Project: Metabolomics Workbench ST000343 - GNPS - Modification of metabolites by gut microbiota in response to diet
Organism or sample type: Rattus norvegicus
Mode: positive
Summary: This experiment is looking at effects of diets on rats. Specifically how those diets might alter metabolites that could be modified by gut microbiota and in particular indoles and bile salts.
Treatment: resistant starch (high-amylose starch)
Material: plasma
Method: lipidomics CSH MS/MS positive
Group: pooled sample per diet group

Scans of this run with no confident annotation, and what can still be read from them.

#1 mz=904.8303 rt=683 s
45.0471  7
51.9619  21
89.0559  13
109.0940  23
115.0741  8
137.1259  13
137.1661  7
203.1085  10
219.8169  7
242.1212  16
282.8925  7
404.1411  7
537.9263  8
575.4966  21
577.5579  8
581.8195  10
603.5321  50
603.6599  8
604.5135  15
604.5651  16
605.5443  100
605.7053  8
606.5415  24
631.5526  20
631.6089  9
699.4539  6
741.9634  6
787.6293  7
Tentative composition C57H110NO6+.

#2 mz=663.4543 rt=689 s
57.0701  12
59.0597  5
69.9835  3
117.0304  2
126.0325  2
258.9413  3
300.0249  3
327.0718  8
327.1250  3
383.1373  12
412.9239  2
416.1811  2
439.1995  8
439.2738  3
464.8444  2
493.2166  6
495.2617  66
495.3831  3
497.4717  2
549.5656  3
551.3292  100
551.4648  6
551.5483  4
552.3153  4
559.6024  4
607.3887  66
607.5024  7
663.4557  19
The ion is C42H64O4P+. This scan alone may not settle the call.

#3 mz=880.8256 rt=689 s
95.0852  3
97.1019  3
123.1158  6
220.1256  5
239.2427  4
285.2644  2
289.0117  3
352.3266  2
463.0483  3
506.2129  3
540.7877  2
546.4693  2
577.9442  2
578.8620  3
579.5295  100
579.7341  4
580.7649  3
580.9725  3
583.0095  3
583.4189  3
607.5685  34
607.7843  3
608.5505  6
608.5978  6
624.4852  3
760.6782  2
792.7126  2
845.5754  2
Tentative composition C55H108NO6+. What was isolated is the M+2 isotope of that ion.

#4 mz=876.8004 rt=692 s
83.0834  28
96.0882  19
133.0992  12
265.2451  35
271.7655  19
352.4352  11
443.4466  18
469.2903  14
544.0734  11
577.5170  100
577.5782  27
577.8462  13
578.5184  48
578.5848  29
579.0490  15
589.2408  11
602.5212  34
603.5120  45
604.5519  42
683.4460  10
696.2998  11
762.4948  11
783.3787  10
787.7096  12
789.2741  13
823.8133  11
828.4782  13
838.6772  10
Tentative composition C55H106NO6+.

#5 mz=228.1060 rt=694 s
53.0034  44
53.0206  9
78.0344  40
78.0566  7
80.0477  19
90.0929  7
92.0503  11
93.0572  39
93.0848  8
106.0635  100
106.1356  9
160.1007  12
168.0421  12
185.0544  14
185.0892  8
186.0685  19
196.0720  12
The ion is C11H18NO2S+. This scan alone may not settle the call. Much of the strong signal is not assigned to this ion.

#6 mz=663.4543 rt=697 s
57.0731  5
62.9977  2
73.9447  2
242.2756  3
313.0952  5
327.0714  6
332.8362  8
389.1335  2
396.9796  3
439.2010  18 C26H32O4P+
495.2633  67 C30H40O4P+
495.3499  8
495.4246  4
496.2701  5
496.3583  2
551.3268  100 C34H48O4P+
551.4749  5
551.5426  2
551.9224  2
552.2077  2
555.8491  2
607.3929  72
607.5388  5
608.3825  9
608.4832  3
612.6390  3
630.3831  2
663.4548  36 C42H64O4P+ (precursor)
Likely Tris(2,4-di-tert-butylphenyl)phosphate, CC(C)(C)c1ccc(OP(=O)(Oc2ccc(C(C)(C)C)cc2C(C)(C)C)Oc2ccc(C(C)(C)C)cc2C(C)(C)C)c(C(C)(C)C)c1 (C42H63O4P, [M+H]+). This scan alone may not settle the call. Estimated probability 0.74.
Candidates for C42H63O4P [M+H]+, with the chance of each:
  Tris(2,4-di-tert-butylphenyl)phosphate, CC(C)(C)c1ccc(OP(=O)(Oc2ccc(C(C)(C)C)cc2C(C)(C)C)Oc2ccc(C(C)(C)C)cc2C(C)(C)C)c(C(C)(C)C)c1 (0.74)
  tris(3,5-ditert-butylphenyl) phosphate, CC(C)(C)c1cc(OP(=O)(Oc2cc(C(C)(C)C)cc(C(C)(C)C)c2)Oc2cc(C(C)(C)C)cc(C(C)(C)C)c2)cc(C(C)(C)C)c1 (0.04)
  something else (0.22)

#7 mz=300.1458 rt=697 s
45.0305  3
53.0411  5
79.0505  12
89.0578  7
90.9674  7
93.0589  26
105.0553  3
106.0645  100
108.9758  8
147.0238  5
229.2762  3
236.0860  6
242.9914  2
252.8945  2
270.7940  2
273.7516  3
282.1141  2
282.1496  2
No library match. No formula scored well. Small ions: 106.0645 C7H8N+.

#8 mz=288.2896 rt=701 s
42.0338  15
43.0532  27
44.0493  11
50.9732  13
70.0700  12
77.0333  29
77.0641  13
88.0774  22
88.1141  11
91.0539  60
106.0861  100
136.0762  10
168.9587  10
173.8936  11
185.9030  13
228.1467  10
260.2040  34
The ion is C17H38NO2+.

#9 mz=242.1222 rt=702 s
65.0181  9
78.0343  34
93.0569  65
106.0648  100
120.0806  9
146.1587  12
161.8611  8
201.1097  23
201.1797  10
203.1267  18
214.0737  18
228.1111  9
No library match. No formula scored well. Small ions: 120.0806 C8H10N+, 106.0648 C7H8N+.

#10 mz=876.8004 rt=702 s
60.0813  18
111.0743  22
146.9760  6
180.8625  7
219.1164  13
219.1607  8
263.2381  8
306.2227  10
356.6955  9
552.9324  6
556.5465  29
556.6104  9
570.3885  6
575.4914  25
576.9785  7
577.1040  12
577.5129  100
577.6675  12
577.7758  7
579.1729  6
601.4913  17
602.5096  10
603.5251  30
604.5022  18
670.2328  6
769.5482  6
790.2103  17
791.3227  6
Tentative composition C55H106NO6+. Much of the strong signal is not assigned to this ion.

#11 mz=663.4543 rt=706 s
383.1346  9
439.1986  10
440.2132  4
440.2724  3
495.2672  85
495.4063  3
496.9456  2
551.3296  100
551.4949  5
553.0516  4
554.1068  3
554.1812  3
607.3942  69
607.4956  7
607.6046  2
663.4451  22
The ion is C42H64O4P+. This scan alone may not settle the call.

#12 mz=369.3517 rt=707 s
41.0412  14
55.0582  11
57.0690  20 C4H9+
67.0574  19
69.0706  62 C5H9+
77.0359  16
81.0703  88 C6H9+
83.0850  32 C6H11+
91.0553  34
93.0688  28 C7H9+
95.0849  100 C7H11+
97.1016  21 C7H13+
105.0668  11
107.0853  44 C8H11+
109.1000  65 C8H13+
111.1116  12
119.0854  30 C9H11+
121.0996  14
133.0994  54
135.1180  14
137.1261  13
145.0977  11
147.1134  41
159.1114  13
161.1269  21
175.1433  28
200.1516  11
259.2304  10
The ion is C27H45+. This scan alone may not settle the call. Estimated probability 0.96.

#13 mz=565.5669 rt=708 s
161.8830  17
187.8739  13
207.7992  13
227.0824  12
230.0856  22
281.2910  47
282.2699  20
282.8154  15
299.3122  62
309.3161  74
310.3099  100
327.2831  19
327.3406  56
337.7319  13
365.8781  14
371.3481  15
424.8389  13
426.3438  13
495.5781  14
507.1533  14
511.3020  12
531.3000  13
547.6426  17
Tentative composition C36H73N2O2+. Much of the strong signal is not assigned to this ion.

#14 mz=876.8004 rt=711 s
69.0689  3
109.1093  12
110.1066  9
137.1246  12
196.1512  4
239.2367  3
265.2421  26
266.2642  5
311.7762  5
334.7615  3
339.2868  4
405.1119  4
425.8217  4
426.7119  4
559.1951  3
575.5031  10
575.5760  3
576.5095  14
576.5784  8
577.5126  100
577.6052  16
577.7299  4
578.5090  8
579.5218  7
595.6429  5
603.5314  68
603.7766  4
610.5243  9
The ion is C55H106NO6+.

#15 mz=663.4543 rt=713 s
71.0896  4
177.1889  2
354.2284  6
383.1400  2
439.1990  23
439.2669  4
458.6970  3
495.2640  63 C30H40O4P+
495.3630  3
496.2784  6
500.4369  4
551.3287  100 C34H48O4P+
551.4957  4
552.3196  5
554.3915  4
607.3877  80 C38H56O4P+
608.4024  2
663.4514  27 C42H64O4P+ (precursor)
Tentatively Tris(2,4-di-tert-butylphenyl)phosphate, CC(C)(C)c1ccc(OP(=O)(Oc2ccc(C(C)(C)C)cc2C(C)(C)C)Oc2ccc(C(C)(C)C)cc2C(C)(C)C)c(C(C)(C)C)c1 or a related isomer (C42H63O4P, [M+H]+). Estimated probability 0.70.
Candidates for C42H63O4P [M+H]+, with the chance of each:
  Tris(2,4-di-tert-butylphenyl)phosphate, CC(C)(C)c1ccc(OP(=O)(Oc2ccc(C(C)(C)C)cc2C(C)(C)C)Oc2ccc(C(C)(C)C)cc2C(C)(C)C)c(C(C)(C)C)c1 (0.39)
  something else (0.61)

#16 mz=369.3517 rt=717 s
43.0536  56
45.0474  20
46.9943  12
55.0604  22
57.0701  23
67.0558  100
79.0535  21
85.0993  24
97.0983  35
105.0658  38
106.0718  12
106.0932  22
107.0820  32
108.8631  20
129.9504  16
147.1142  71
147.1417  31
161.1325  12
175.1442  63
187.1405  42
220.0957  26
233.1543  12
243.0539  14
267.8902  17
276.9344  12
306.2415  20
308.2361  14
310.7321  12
The ion is C27H45+. This scan alone may not settle the call. Much of the strong signal is not assigned to this ion.

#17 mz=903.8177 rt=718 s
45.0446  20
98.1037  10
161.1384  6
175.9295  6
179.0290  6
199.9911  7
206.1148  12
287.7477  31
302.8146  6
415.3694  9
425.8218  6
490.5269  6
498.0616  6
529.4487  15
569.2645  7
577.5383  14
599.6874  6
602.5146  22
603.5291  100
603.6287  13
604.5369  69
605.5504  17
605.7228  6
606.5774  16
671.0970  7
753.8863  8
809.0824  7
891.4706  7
Tentative composition C61H107O4+. This scan alone may not settle the call.

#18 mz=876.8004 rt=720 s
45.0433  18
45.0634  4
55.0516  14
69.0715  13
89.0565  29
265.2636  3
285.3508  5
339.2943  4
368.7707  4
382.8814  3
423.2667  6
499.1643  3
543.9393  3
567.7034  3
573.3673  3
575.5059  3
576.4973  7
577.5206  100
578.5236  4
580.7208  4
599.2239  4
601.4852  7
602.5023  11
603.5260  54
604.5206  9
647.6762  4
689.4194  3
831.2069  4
Tentative composition C55H106NO6+.

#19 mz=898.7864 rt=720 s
67.0563  36
205.1550  20
238.2050  7
239.2415  10
248.8008  7
339.2776  14
355.2765  6
428.1974  7
495.8541  7
496.2316  10
525.4554  6
550.8865  7
564.1804  7
577.5298  7
599.4941  33
599.6172  6
601.5162  100 C39H69O4+
601.5863  14
601.7423  6
603.5228  6
625.3196  7
625.5168  28 C41H69O4+
635.9740  7
762.5178  7
831.7379  18 C53H99O6+
831.8114  7
848.0921  6
880.7004  8
Ion C57H104NO6+, likely [M+NH4]+ of C57H100O6; structure open. Estimated probability 0.94.
